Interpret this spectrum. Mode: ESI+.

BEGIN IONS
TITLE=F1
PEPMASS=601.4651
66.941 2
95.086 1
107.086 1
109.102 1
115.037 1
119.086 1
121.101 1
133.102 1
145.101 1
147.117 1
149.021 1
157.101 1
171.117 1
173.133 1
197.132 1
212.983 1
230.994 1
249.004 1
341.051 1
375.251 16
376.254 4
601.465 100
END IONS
Fragments with one fitting formula: 133.102 C10H13+, 95.086 C7H11+. tR 12.3 min.

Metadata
Species: Desmonostoc muscorum
Mass spectrometer: Q Exactive Focus
Preparation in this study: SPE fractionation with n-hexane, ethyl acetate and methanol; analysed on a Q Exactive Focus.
Method: Q Exactive Focus
Strain: LEGE 12446
Material: cyanobacterial biomass extract
Title: Desmonostoc muscorum LEGE 12446
Tags: Cyanobacteria, Natural Products
Repository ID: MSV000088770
